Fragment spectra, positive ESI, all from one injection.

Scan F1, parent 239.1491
top [50-100%]: 89.0598 [C4H9O2+ from *CCOCCO]
high [15-50%]: 133.0860 [C6H13O3+ from *CCOCCOCCO]
mid [4-15%]: 221.1291,177.1123 [C8H17O4+ from *CCOCCOCCOCCO],126.0914
Call: [M+H]+ of C10H22O6, probably pentaethylene glycol, OCCOCCOCCOCCOCCO. Likely class: Organooxygen compounds. Observed at 151 s.
Candidates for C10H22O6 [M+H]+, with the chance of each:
pentaethylene glycol, OCCOCCOCCOCCOCCO: 0.83
something else: 0.17

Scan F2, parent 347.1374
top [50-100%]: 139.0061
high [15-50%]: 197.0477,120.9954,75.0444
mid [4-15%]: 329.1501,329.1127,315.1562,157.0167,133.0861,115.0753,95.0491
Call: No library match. Tentative formulas, best first: C14H24N2O6P+ (score 0.50, explains 80%). Small ions: 133.0861 C6H13O3+, 75.0444 C3H7O2+. Observed at 130 s.

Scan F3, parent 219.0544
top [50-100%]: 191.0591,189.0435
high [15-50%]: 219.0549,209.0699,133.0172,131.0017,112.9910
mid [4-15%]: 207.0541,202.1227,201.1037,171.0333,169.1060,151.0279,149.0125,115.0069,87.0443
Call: Likely calcium adduct ion: CaC7H15O5+. Observed at 119 s.

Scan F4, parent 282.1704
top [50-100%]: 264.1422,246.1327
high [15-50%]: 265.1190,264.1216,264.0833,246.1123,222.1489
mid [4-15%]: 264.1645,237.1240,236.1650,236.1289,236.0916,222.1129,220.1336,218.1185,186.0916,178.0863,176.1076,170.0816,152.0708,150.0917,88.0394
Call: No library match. No confident formula. Neutral losses: CH2O2 to 236.1650, C2H6O to 236.1289, C2H4O2 to 222.1489. Small ions: 170.0816 C8H12NO3+, 152.0708 C8H10NO2+, 150.0917 C9H12NO+, 88.0394 C3H6NO2+. Observed at 127 s.

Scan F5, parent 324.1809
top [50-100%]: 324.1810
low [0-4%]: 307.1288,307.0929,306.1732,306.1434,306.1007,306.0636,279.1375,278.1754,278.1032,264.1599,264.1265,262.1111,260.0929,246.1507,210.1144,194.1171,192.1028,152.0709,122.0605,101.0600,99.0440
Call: Ion formula probably C17H26NO5+. Observed at 125 s.

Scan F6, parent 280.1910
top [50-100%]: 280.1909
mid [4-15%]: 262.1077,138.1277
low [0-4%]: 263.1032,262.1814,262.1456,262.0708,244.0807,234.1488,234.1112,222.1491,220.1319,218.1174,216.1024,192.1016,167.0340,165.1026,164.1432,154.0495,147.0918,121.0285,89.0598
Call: Ion formula probably C16H26NO3+. Observed at 141 s.

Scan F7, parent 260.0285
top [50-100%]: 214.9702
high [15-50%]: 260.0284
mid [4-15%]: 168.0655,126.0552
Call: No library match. Tentative formulas, best first: C10H15BrNO2+ (score 0.52, explains 62%); C14H8ClFNO+ (score 0.11, explains 46%). Top candidate: [M+H]+ of C10H14BrNO2. Assuming C10H15BrNO2+: fragment formulas: 214.9702 C8H8BrO2+, 126.0552 C6H8NO2+. Neutral losses: C2H7N to 214.9702. Observed at 131 s.

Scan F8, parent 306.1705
top [50-100%]: 306.1707 [C17H24NO4+ precursor]
mid [4-15%]: 274.1441 [C16H20NO3+ loss of CH4O],96.0809 [C6H10N+]
low [0-4%]: 289.1172,288.1586 [C17H22NO3+ loss of H2O],288.1283,271.0811,262.1807 [C16H24NO2+ loss of CO2],260.1658,260.1315,256.1340 [C16H18NO2+ loss of CH6O2],247.0716,244.1339 [C15H18NO2+ loss of C2H6O2],242.1168 [C15H16NO2+ loss of C2H8O2],235.0961 [C13H15O4+ loss of C4H9N],228.1394 [C15H18NO+ loss of C2H6O3],225.0765,209.1389,197.0812 [C10H13O4+ loss of C7H11N],163.0758 [C10H11O2+ loss of C7H13NO2],137.0593 [C8H9O2+ loss of C9H15NO2],102.0554 [C4H8NO2+]
Call: C17H24NO4+; most likely C17H23NO4 as [M+H]+. No structure assigned. Observed at 119 s.

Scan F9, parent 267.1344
top [50-100%]: 267.1350 [C13H19N2O4+ precursor],222.0762 [C11H12NO4+ loss of C2H7N]
high [15-50%]: 249.1239 [C13H17N2O3+ loss of H2O],195.0289
mid [4-15%]: 250.1071 [C13H16NO4+ loss of NH3],249.0898,240.0873,231.1147,208.0969 [C11H14NO3+ loss of C2H5NO],194.0815 [C10H12NO3+ loss of C3H7NO],117.0910 [C6H13O2+ loss of C7H6N2O2],75.0443 [C3H7O2+ loss of C10H12N2O2]
low [0-4%]: 205.1340 [C12H17N2O+ loss of CH2O3],165.1466,161.0956 [C11H13O+ loss of C2H6N2O3],133.0861 [C6H13O3+ loss of C7H6N2O],107.0856 [C8H11+ loss of C5H8N2O4],97.0647 [C6H9O+ loss of C7H10N2O3]
Call: Ion formula probably C13H19N2O4+. Observed at 114 s.

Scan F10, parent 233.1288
top [50-100%]: 233.1289 [C13H17N2O2+ precursor]
mid [4-15%]: 189.1390 [C12H17N2+ loss of CO2],187.1232 [C12H15N2+ loss of CH2O2]
low [0-4%]: 216.1387,215.1188 [C13H15N2O+ loss of H2O],215.0874,215.0457,205.1341 [C12H17N2O+ loss of CO],188.1438,188.1071 [C12H14NO+ loss of CH3NO],174.1279 [C12H16N+ loss of CHNO2],172.0990,159.0926 [C10H11N2+ loss of C3H6O2],86.0965 [C5H12N+ loss of C8H5NO2]
Call: C13H17N2O2+; most likely C13H16N2O2 as [M+H]+. No structure assigned. Observed at 121 s.

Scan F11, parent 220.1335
top [50-100%]: 220.1331 [C13H18NO2+ precursor]
mid [4-15%]: 170.0813,128.0706 [C6H10NO2+ loss of C7H8],111.0442 [C6H7O2+ loss of C7H11N]
low [0-4%]: 202.1228 [C13H16NO+ loss of H2O],188.0916,174.1275 [C12H16N+ loss of CH2O2],174.0911 [C11H12NO+ loss of C2H6O],160.1121 [C11H14N+ loss of C2H4O2],160.0964,156.0655,152.0703 [C8H10NO2+ loss of C5H8],133.0887,126.0549 [C6H8NO2+ loss of C7H10],113.0595 [C6H9O2+ loss of C7H9N],110.0598 [C6H8NO+ loss of C7H10O],90.0549 [C3H8NO2+ loss of C10H10],88.0217,86.0602 [C4H8NO+ loss of C9H10O],84.0445 [C4H6NO+ loss of C9H12O],83.0493 [C5H7O+ loss of C8H11NO],82.0654 [C5H8N+ loss of C8H10O2]
Call: C13H18NO2+; most likely C13H17NO2 as [M+H]+. No structure assigned. Observed at 105 s.

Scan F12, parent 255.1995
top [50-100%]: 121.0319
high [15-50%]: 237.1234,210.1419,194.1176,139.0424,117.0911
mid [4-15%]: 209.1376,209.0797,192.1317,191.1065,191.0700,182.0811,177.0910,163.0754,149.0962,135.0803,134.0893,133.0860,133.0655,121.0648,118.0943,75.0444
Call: Ion formula probably C11H28NO5+. What was isolated is the M+1 isotope of that ion. Observed at 148 s.

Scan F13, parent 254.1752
top [50-100%]: 254.1752 [C14H24NO3+ precursor]
mid [4-15%]: 236.1647 [C14H22NO2+ loss of H2O],236.0924,112.0870,87.0442 [C4H7O2+ loss of C10H17NO]
low [0-4%]: 237.1241,236.1308,236.1191,209.1384,208.1340 [C12H18NO2+ loss of C2H6O],208.0970,194.1175 [C11H16NO2+ loss of C3H8O],192.1748 [C13H22N+ loss of CH2O3],190.0867,169.0499,168.1387 [C10H18NO+ loss of C4H6O2],123.1043,122.0352,121.0321,117.0909 [C6H13O2+ loss of C8H11NO],113.0950,99.0442 [C5H7O2+ loss of C9H17NO]
Call: Ion formula probably C14H24NO3+. Observed at 138 s.

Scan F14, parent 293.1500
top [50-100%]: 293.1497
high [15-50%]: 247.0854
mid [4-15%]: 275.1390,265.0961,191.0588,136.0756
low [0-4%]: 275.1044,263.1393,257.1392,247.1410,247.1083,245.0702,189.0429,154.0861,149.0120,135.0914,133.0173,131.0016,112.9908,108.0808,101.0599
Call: Ion formula C15H21N2O4+; adduct and structure open. This scan alone may not settle the call. Observed at 145 s.

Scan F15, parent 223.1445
top [50-100%]: 178.0863 [C10H12NO2+ loss of C2H7N]
high [15-50%]: 223.1450 [C12H19N2O2+ precursor],151.0390,149.0234
mid [4-15%]: 205.1335 [C12H17N2O+ loss of H2O],177.0547,133.0284
Call: Ion formula probably C12H19N2O2+. Observed at 134 s.

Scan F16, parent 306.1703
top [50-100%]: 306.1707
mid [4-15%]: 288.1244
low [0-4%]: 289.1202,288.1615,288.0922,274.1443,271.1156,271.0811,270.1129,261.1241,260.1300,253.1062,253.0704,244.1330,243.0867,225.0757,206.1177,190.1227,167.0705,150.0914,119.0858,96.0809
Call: Ion formula C17H24NO4+; adduct and structure open. This scan alone may not settle the call. Observed at 141 s.

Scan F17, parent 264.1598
top [50-100%]: 264.1597 [C15H22NO3+ precursor]
mid [4-15%]: 246.1122,218.1179 [C13H16NO2+ loss of C2H6O],120.0808 [C8H10N+ loss of C7H12O3]
low [0-4%]: 247.1081,246.1505,228.1016,222.1116 [C12H16NO3+ loss of C3H6],220.1335 [C13H18NO2+ loss of C2H4O],219.1490,218.1544 [C14H20NO+ loss of CH2O2],204.1017 [C12H14NO2+ loss of C3H8O],202.1228 [C13H16NO+ loss of C2H6O2],200.1074 [C13H14NO+ loss of C2H8O2],190.0858 [C11H12NO2+ loss of C4H10O],186.0914 [C12H12NO+ loss of C3H10O2],182.0817 [C9H12NO3+ loss of C6H10],176.1075 [C11H14NO+ loss of C4H8O2],175.1523,160.1120 [C11H14N+ loss of C4H8O3],150.1275 [C10H16N+ loss of C5H6O3],140.0705 [C7H10NO2+ loss of C8H12O]
Call: Ion formula C15H22NO3+; adduct and structure open. Observed at 132 s.

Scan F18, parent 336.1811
top [50-100%]: 336.1810 [C18H26NO5+ precursor]
high [15-50%]: 176.0919 [C7H14NO4+ loss of C11H12O]
mid [4-15%]: 101.0598 [C5H9O2+]
low [0-4%]: 319.1304,318.1760,318.1369,318.1001,318.0648,290.1766,290.1430,290.1046,278.1377,277.1187,231.1137,166.1230 [C10H16NO+ loss of C8H10O4],150.0911 [C9H12NO+ loss of C9H14O4],140.0706 [C7H10NO2+ loss of C11H16O3],112.0756 [C6H10NO+],111.0442 [C6H7O2+],99.0442 [C5H7O2+],97.0285 [C5H5O2+],87.0442 [C4H7O2+]
Call: C18H26NO5+; most likely C18H25NO5 as [M+H]+. No structure assigned. This scan alone may not settle the call. Observed at 130 s.
Candidates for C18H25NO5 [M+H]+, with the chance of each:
Senecionine, CC=C1CC(C)C(C)(O)C(=O)OCC2=CCN3CCC(OC1=O)C23: 0.23
something else: 0.77

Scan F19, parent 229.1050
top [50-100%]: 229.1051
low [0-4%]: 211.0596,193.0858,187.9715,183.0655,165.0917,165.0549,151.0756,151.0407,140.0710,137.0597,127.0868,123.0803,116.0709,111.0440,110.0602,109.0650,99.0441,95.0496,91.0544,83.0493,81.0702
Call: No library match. No confident formula. Small ions: 127.0868 C6H11N2O+, 123.0803 C8H11O+, 111.0440 C6H7O2+, 110.0602 C6H8NO+, 91.0544 C7H7+. Commonly read as 91.0544 (benzyl or tropylium), though other structures fit. Observed at 131 s.

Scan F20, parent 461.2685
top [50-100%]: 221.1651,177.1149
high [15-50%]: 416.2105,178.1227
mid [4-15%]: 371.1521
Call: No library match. Tentative formulas, best first: C22H41N2O6S+ (score 0.46, explains 93%). Neutral losses: C2H7N to 416.2105. Observed at 112 s.

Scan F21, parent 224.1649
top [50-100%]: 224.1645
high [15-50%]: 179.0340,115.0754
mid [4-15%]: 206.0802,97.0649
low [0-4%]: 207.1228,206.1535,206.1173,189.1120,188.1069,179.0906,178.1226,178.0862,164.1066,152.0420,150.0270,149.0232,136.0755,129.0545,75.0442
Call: Ion formula C13H22NO2+; adduct and structure open. Observed at 129 s.

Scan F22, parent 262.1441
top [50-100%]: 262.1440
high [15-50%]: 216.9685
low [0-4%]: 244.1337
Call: Ion formula C15H20NO3+; adduct and structure open. This scan alone may not settle the call. Observed at 132 s.

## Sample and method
Source given for the study: environmental samples
Mass spectrometer: Q Exactive
Preparation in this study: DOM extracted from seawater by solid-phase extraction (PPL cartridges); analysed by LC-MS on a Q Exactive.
Method: Q Exactive LC-MS
Setting: coral reef
Material: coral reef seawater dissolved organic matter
Extract: solid-phase extraction (PPL)
Dataset: DOM - Curacao Coral Reef
Repository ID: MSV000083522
